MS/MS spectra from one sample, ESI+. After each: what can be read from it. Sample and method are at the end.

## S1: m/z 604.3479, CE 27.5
m/z 67.055 64 (C5H7+) | 79.055 56 (C6H7+) | 81.034 48 (C5H5O+) | 81.071 85 (C6H9+) | 93.070 77 (C7H9+) | 95.086 78 (C7H11+) | 109.102 47 (C8H13+) | 147.044 100 (C9H7O2+) | 369.242 46 (C24H33O3+) | 405.263 67 (C24H37O5+).
-> Ion C33H50NO9+, likely [M+NH4]+ of C33H46O9; structure open.

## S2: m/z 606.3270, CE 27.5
m/z 67.055 22 (C5H7+) | 73.029 21 (C3H5O2+) | 79.055 18 (C6H7+) | 81.034 22 (C5H5O+) | 81.071 29 (C6H9+) | 93.070 23 (C7H9+) | 95.086 26 (C7H11+) | 99.045 100 (C5H7O2+) | 107.086 18 (C8H11+) | 121.101 19 (C9H13+).
-> Ion formula probably C32H48NO10+.

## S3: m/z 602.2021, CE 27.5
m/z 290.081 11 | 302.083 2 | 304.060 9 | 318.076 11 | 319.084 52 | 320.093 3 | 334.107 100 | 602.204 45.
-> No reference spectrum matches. Candidate ion formulas, none certain: C33H32NO10+ (score 0.58, explains 95%). If C33H32NO10+: assigned ions: 334.107 C20H16NO4+, 318.076 C19H12NO4+, 304.060 C18H10NO4+, 290.081 C18H12NO3+.

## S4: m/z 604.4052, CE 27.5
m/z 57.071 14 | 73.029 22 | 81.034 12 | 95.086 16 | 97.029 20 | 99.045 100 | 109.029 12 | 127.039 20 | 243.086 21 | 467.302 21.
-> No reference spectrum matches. Candidate ion formulas, none certain: C31H58NO10+ (score 0.58, explains 64%). If C31H58NO10+: fragments: 243.086 C11H15O6+, 127.039 C6H7O3+, 109.029 C6H5O2+, 99.045 C5H7O2+, 97.029 C5H5O2+, 95.086 C7H11+, 81.034 C5H5O+, 73.029 C3H5O2+, 57.071 C4H9+.

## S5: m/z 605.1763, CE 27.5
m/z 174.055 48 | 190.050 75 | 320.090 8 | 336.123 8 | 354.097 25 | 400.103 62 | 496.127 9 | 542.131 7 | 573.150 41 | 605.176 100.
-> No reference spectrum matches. Candidate ion formulas, none certain: C31H29N2O11+ (score 0.23, explains 97%). Neutral losses: CH4O to 573.150.

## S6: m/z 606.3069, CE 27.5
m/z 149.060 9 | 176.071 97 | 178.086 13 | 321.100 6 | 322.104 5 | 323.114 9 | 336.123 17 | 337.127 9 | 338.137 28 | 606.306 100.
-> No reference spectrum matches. Candidate ion formulas, none certain: C35H44NO8+ (score 0.43, explains 90%); C30H49NNaO8S+ (score 0.23, explains 98%).

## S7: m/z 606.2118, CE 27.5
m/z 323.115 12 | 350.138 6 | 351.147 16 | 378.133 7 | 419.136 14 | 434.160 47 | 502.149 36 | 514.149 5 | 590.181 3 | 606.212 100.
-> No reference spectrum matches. Candidate ion formulas, none certain: C28H36N3O10S+ (score 0.14, explains 100%).

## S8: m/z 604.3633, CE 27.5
m/z 186.056 10 (C11H8NO2+) | 187.063 2 | 307.082 8 | 308.091 9 (C18H14NO4+) | 325.095 18 (C18H15NO5+•) | 340.118 100 (C19H18NO5+) | 604.363 56 (C37H50NO6+ (precursor)).
-> Ion formula probably C37H50NO6+.

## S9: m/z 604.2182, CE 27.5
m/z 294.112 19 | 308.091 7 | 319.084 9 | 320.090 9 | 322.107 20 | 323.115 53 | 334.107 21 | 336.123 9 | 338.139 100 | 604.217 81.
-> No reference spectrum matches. Candidate ion formulas, none certain: C33H34NO10+ (score 0.46, explains 95%); C28H39NNaO10S+ (score 0.23, explains 100%).

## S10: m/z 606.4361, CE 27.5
m/z 67.055 21 (C5H7+) | 93.070 22 (C7H9+) | 107.086 25 (C8H11+) | 135.117 28 (C10H15+) | 139.039 21 (C7H7O3+) | 265.180 60 (C16H25O3+) | 275.200 43 (C18H27O2+) | 293.175 100 (C17H25O4+) | 311.186 21 (C17H27O5+) | 571.397 33.
-> Ion formula probably C35H60NO7+.

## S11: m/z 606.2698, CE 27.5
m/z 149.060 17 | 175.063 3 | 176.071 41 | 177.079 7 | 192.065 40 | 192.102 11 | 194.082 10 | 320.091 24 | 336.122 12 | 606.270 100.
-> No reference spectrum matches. Candidate ion formulas, none certain: C34H40NO9+ (score 0.46, explains 97%).

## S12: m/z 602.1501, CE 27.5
m/z 189.078 4 | 308.092 5 (C18H14NO4+) | 320.090 10 | 326.102 100 (C18H16NO5+) | 334.107 4 (C20H16NO4+) | 336.086 22 (C19H14NO5+) | 336.123 9 (C20H18NO4+) | 354.097 71 (C19H16NO6+) | 512.136 11 | 602.148 17 (C28H28NO14+ (precursor)).
-> Ion formula probably C28H28NO14+.

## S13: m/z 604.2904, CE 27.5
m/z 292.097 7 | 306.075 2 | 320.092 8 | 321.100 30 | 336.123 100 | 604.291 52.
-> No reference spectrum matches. Candidate ion formulas, none certain: C35H42NO8+ (score 0.54, explains 95%). The first would be C35H41NO8 as [M+H]+. If C35H42NO8+: assigned ions: 336.123 C20H18NO4+, 320.092 C19H14NO4+, 292.097 C18H14NO3+.

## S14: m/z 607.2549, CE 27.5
m/z 81.071 3 (C6H9+) | 93.070 4 (C7H9+) | 95.086 3 (C7H11+) | 323.139 5 (C19H19N2O3+) | 435.178 6 (C24H25N3O5+•) | 465.228 4 | 534.226 3 | 547.234 35 (C33H31N4O4+ loss of C2H4O2) | 549.215 5 | 607.254 100 (C35H35N4O6+ (precursor)).
-> Ion formula probably C35H35N4O6+.

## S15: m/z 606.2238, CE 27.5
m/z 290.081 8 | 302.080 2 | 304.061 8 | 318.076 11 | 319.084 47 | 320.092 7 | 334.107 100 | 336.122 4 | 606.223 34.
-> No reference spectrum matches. Candidate ion formulas, none certain: C35H32N3O7+ (score 0.16, explains 100%).

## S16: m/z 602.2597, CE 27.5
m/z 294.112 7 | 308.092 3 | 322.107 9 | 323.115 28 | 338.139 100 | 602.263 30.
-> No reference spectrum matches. Candidate ion formulas, none certain: C31H40NO11+ (score 0.79, explains 100%). If C31H40NO11+: peaks explained: 338.139 C20H20NO4+, 322.107 C19H16NO4+, 294.112 C18H16NO3+.

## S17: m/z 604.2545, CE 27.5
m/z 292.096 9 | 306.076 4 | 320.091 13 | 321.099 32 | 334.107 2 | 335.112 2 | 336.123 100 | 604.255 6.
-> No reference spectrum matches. Candidate ion formulas, none certain: C34H38NO9+ (score 0.59, explains 100%). The first would be C34H37NO9 as [M+H]+. If C34H38NO9+: fragments: 336.123 C20H18NO4+, 320.091 C19H14NO4+, 292.096 C18H14NO3+.

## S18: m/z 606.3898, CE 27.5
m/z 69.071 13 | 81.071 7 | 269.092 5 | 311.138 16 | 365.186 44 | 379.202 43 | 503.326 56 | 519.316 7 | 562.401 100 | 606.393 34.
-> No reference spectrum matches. Candidate ion formulas, none certain: C36H52N3O5+ (score 0.23, explains 78%). Neutral losses: CO2 to 562.401.

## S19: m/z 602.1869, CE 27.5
m/z 319.120 7 | 332.128 13 (C21H18NO3+) | 348.123 28 (C21H18NO4+) | 376.118 100 (C22H18NO5+) | 379.105 9 | 394.128 36 (C22H20NO6+) | 404.113 12 (C23H18NO6+) | 422.123 60 (C23H20NO7+) | 440.134 31 (C23H22NO8+) | 602.186 77 (C29H32NO13+ (precursor)).
-> Ion formula probably C29H32NO13+.

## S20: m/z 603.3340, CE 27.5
m/z 150.055 1 | 203.053 6 (C6H12NaO6+) | 307.085 1 | 321.096 1 | 322.107 12 | 323.110 12 | 423.268 5 | 441.282 13 (C22H42NaO7+) | 553.151 1 | 603.335 100 (C28H52NaO12+ (precursor)).
-> Ion C28H52NaO12+, likely [M+Na]+ of C28H52O12; structure open.
Ranked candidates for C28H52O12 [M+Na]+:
  CCCCCCCCCCCCCCCC(=O)OCC1OC(OC2(CO)OC(CO)C(O)C2O)C(O)C(O)C1O, p=26%
  CCCCCCCCCCCCCCCC(=O)OCC1OC(CO)(OC2OC(CO)C(O)C(O)C2O)C(O)C1O, p=11%
  alpha,alpha'-Trehalose 6-palmitate, CCCCCCCCCCCCCCCC(=O)OCC1OC(OC2OC(CO)C(O)C(O)C2O)C(O)C(O)C1O, p=4%
  CCCCCCCCCCCCCCCC(=O)OCC1(OC2OC(CO)C(O)C(O)C2O)OC(CO)C(O)C1O, p=3%
  not listed, p=56%

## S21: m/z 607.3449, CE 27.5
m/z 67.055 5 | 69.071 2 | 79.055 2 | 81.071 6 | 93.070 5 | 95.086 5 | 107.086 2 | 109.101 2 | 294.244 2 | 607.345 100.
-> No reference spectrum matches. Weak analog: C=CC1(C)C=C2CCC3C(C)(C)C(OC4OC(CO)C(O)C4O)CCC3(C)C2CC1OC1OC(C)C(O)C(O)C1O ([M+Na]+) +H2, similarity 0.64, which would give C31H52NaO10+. No confident formula. Low-mass fragments fit 109.101 C8H13+, 107.086 C8H11+, 95.086 C7H11+, 93.070 C7H9+, 81.071 C6H9+.

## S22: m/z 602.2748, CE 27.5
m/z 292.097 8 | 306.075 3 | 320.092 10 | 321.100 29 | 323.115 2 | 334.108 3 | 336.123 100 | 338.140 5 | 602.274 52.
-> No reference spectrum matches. Candidate ion formulas, none certain: C35H40NO8+ (score 0.54, explains 100%). The first would be C35H39NO8 as [M+H]+. If C35H40NO8+: peaks explained: 338.140 C20H20NO4+, 336.123 C20H18NO4+, 320.092 C19H14NO4+, 292.097 C18H14NO3+.

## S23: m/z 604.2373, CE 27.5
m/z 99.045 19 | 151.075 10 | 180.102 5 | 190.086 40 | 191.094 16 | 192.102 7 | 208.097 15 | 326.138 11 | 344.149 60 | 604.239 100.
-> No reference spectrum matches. Candidate ion formulas, none certain: C30H38NO12+ (score 0.16, explains 100%). Low-mass fragments fit 99.045 C5H7O2+.

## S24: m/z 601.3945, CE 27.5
m/z 57.071 13 (C4H9+) | 71.086 8 (C5H11+) | 81.034 11 (C5H5O+) | 85.029 9 (C4H5O2+) | 85.065 10 (C5H9O+) | 97.029 9 (C5H5O2+) | 99.045 100 (C5H7O2+) | 127.039 13 (C6H7O3+) | 243.087 8 (C11H15O6+) | 290.268 12.
-> Ion formula probably C32H57O10+.

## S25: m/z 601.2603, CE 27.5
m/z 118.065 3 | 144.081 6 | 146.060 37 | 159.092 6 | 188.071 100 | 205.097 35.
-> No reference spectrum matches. Candidate ion formulas, none certain: C27H41N2O13+ (score 0.38, explains 100%). Low-mass fragments fit 159.092 C10H11N2+, 144.081 C10H10N+.

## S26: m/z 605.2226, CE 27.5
m/z 209.080 35 | 255.102 40 (C16H15O3+) | 269.082 48 (C16H13O4+) | 283.096 62 (C17H15O4+) | 299.092 53 (C17H15O5+) | 311.091 100 (C18H15O5+) | 334.106 36 (C17H18O7+•) | 343.117 88 (C19H19O6+) | 357.097 37 (C19H17O7+) | 371.112 90 (C20H19O7+).
-> Ion formula probably C30H37O13+.

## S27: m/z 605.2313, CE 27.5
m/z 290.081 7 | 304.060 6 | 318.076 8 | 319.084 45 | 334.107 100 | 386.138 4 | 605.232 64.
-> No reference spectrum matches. Candidate ion formulas, none certain: C33H37N2O7S+ (score 0.19, explains 100%).

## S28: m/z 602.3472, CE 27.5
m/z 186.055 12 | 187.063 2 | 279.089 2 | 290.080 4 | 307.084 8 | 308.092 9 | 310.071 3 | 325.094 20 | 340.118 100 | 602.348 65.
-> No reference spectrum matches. Candidate ion formulas, none certain: C37H48NO6+ (score 0.65, explains 100%). If C37H48NO6+: fragments: 340.118 C19H18NO5+, 308.092 C18H14NO4+, 290.080 C18H12NO3+, 186.055 C11H8NO2+.

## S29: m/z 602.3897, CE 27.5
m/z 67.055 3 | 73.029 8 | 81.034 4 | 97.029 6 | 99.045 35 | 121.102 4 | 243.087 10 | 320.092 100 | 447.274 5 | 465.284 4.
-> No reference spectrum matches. No confident formula. Low-mass fragments fit 99.045 C5H7O2+, 97.029 C5H5O2+, 73.029 C3H5O2+.

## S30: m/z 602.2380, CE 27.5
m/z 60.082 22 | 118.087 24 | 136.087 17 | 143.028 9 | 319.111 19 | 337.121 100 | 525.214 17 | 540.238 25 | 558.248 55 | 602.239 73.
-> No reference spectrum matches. Candidate ion formulas, none certain: C26H40N3O11S+ (score 0.11, explains 88%). Neutral losses: CO2 to 558.248. Low-mass fragments fit 136.087 C7H10N3+, 118.087 C5H12NO2+.

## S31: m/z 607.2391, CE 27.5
m/z 181.086 64 (C10H13O3+) | 205.086 72 (C12H13O3+) | 320.091 57 | 321.092 34 (C23H13O2+) | 323.127 41 (C20H19O4+) | 334.107 51 | 335.129 42 (C21H19O4+) | 338.150 44 (C21H22O4+•) | 367.155 46 (C22H23O5+) | 369.169 100 (C22H25O5+).
-> Tentatively Woorenoside II, COc1cc(C2Oc3c(OC)cc(C=CCOC4OC(CO)C(O)C(O)C4O)cc3C2COC(C)=O)cc(OC)c1OC or a related isomer (C30H38O13, [M+H]+). Class: 2-arylbenzofuran flavonoids.

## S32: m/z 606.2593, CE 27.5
m/z 292.097 10 (C18H14NO3+) | 306.075 4 | 320.092 14 (C19H14NO4+) | 321.099 30 (C19H15NO4+•) | 336.123 100 (C20H18NO4+) | 606.266 4 (C36H36N3O6+ (precursor)).
-> Ion formula probably C36H36N3O6+.
Ranked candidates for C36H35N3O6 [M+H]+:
  COc1cc(CN(C)CCc2ccc(NC(=O)c3cc(C)c(C)cc3NC(=O)c3cc(=O)c4ccccc4o3)cc2)ccc1O, p=11%
  not listed, p=89%

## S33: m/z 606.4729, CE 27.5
m/z 81.071 27 (C6H9+) | 93.070 25 (C7H9+) | 107.086 23 (C8H11+) | 135.117 23 (C10H15+) | 139.039 25 (C7H7O3+) | 265.180 61 (C16H25O3+) | 275.201 38 (C18H27O2+) | 293.175 100 (C17H25O4+) | 311.185 20 (C17H27O5+) | 571.399 31.
-> Ion formula probably C36H64NO6+.

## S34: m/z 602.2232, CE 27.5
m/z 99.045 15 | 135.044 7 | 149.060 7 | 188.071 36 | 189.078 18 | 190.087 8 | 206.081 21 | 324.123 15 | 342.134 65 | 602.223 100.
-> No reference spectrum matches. Candidate ion formulas, none certain: C30H36NO12+ (score 0.70, explains 96%). If C30H36NO12+: assigned ions: 342.134 C19H20NO5+, 324.123 C19H18NO4+, 206.081 C11H12NO3+, 190.087 C11H12NO2+, 188.071 C11H10NO2+, 149.060 C9H9O2+, 135.044 C8H7O2+, 99.045 C5H7O2+.

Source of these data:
Study organism: Coptis chinensis
Acquired on: Q Exactive
Study: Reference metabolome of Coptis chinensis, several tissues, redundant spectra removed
